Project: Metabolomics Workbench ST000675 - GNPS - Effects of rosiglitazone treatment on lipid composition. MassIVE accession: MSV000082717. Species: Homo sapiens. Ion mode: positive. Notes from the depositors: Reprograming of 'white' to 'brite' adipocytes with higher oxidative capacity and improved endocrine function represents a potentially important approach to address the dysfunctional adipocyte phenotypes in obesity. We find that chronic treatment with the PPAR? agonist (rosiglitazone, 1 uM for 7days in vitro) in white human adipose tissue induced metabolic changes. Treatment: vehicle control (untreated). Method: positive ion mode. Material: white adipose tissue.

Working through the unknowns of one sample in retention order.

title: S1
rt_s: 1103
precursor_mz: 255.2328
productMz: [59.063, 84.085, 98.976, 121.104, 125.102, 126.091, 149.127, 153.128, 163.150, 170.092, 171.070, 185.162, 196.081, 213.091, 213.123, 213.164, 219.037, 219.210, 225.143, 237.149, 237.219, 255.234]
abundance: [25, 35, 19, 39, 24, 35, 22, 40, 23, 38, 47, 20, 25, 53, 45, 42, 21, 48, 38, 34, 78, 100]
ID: Ion formula C16H31O2+; adduct and structure open. A better scan would help confirm this.

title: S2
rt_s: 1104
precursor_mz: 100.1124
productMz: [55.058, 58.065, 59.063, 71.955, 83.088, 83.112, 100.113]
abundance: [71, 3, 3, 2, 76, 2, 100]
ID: Ion formula C6H14N+; adduct and structure open.

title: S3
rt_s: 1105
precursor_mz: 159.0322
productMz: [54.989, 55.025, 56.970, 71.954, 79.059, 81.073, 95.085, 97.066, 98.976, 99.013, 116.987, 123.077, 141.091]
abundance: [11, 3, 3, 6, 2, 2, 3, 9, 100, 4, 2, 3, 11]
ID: Likely inorganic or metal-containing ion. A better scan would help confirm this.

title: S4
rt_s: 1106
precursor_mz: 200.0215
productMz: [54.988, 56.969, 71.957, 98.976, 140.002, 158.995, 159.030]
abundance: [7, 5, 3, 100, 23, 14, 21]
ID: Reads as calcium adduct ion (CaC6H10NO4+).

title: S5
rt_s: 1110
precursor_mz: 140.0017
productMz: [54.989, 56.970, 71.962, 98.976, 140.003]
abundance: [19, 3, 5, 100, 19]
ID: Likely inorganic or metal-containing ion.

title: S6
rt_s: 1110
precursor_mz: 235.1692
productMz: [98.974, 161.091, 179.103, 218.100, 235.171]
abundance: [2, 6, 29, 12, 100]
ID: Best ion formula, uncertain: C15H23O2+. A better scan would help confirm this.

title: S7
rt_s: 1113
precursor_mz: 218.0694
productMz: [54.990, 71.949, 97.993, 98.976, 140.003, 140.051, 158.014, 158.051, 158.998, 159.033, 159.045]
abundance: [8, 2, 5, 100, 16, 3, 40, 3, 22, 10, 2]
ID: Reads as calcium adduct ion (CaC7H16NO4+).

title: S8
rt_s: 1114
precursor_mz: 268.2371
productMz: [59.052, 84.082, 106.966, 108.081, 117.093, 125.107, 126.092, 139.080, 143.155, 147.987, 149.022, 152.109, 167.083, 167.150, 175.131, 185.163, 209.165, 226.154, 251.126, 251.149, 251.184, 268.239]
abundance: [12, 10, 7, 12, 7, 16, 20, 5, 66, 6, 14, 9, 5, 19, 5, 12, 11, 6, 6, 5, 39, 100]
ion: [null, "C5H10N+", null, "C7H10N+", null, "C7H13N2+", "C7H12NO+", null, "C8H19N2+", null, null, null, null, null, null, null, "C12H21N2O+", null, null, null, null, "C15H30N3O+ precursor"]
ID: Best ion formula, uncertain: C15H30N3O+. This ion alone may not settle the call.

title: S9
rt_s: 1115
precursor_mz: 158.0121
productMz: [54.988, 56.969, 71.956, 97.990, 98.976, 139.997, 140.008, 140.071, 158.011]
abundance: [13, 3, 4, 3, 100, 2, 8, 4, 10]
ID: Likely inorganic or metal-containing ion.

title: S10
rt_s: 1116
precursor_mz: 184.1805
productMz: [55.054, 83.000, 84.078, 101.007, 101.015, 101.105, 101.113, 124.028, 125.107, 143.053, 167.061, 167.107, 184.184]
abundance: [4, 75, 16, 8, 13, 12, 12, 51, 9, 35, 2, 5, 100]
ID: Mass differences fit C3H9N to 125.107. Low-mass fragments fit 125.107 C7H13N2+, 55.054 C4H7+.

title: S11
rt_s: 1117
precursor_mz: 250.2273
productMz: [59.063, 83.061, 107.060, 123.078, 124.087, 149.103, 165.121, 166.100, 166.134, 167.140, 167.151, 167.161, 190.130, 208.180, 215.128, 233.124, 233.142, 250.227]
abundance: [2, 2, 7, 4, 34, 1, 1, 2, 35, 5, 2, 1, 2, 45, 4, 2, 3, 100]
ion: [null, "C4H7N2+", "C6H7N2+", null, "C6H10N3+", null, null, null, "C9H16N3+", null, null, null, null, "C12H22N3+", null, null, null, "C15H28N3+ precursor"]
ID: Likely formula C15H27N3 ([M+H]+, ion C15H28N3+).

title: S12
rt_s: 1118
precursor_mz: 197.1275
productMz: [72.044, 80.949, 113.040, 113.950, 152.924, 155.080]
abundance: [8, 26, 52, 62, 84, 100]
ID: Low-mass fragments fit 72.044 C3H6NO+.

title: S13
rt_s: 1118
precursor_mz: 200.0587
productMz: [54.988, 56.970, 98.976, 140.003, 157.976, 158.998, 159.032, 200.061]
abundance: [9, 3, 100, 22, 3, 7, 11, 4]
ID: Reads as calcium adduct ion (CaC7H14NO3+).

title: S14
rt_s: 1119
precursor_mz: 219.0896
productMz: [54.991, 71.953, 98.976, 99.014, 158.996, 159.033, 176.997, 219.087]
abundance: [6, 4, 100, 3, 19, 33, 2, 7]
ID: Likely metal adduct ion.

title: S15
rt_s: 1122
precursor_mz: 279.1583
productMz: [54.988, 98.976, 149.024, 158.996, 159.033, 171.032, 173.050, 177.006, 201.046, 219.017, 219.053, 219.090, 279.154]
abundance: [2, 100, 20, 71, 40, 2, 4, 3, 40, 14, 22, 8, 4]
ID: Reads as calcium adduct ion (CaC10H27N2O4+).

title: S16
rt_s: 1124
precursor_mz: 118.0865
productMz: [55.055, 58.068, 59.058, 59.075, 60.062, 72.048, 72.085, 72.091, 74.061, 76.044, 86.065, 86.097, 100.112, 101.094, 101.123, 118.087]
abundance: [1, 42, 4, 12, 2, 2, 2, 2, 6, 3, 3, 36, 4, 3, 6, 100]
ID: Ion formula C5H12NO2+; adduct and structure open.

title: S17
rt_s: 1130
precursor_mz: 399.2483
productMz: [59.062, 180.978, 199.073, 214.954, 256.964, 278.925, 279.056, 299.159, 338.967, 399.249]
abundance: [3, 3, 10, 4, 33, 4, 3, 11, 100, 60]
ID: Best ion formula, uncertain: C18H40O7P+. Much of the strong signal is not assigned to this ion.
